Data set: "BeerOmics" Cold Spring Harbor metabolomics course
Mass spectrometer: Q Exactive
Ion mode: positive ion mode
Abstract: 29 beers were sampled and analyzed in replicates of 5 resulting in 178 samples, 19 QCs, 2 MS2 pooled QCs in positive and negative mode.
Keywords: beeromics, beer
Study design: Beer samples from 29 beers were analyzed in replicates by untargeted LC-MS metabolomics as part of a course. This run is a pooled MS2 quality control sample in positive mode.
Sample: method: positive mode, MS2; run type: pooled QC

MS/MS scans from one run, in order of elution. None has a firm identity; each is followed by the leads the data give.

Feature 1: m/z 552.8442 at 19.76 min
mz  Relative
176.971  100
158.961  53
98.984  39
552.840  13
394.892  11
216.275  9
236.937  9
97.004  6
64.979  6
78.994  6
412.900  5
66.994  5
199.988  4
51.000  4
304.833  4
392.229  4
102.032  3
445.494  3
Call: Reads as inorganic or metal-containing ion.

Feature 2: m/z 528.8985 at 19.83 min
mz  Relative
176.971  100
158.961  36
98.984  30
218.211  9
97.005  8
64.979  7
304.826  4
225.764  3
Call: Reads as inorganic or metal-containing ion.

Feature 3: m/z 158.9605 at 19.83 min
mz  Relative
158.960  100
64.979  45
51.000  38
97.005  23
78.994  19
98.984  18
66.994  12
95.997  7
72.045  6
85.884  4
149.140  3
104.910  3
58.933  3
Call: Tentative composition CH5O5P2+. May be an in-source fragment.

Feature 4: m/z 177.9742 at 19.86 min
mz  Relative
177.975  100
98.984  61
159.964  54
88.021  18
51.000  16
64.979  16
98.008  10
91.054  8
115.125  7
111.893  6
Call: Composition CH7O6P2+; not identified further. The selected precursor is its M+1 isotope peak.

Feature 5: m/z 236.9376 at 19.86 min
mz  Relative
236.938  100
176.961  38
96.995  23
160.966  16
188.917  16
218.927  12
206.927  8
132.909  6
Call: Reads as inorganic or metal-containing ion.

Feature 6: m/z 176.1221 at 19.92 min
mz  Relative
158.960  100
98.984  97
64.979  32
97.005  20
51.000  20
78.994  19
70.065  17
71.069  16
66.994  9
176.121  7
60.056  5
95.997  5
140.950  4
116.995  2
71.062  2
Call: Composition C6H15N4O2+; not identified further. The selected precursor is its M+1 isotope peak.

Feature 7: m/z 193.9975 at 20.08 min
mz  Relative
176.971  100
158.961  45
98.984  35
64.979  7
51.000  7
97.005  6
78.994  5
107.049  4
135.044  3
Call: [M+NH4]+ of CH6O6P2, probably Medronic acid, O=P(O)(O)CP(=O)(O)O. Class: Organic phosphonic acids and derivatives.
Peaks: 97.005: CH6O3P+ (loss of H4NO3P); 158.961: CH5O5P2+ (loss of H2O + NH3); 176.971: CH7O6P2+ (loss of NH3)
Possible structures for CH6O6P2 [M+NH4]+ (probability): 79% Medronic acid, O=P(O)(O)CP(=O)(O)O; 21% not listed

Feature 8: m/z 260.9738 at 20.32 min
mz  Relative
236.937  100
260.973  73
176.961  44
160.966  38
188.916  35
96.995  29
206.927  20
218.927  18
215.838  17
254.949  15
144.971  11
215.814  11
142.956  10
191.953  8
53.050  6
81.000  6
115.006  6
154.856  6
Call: Reads as inorganic or metal-containing ion.
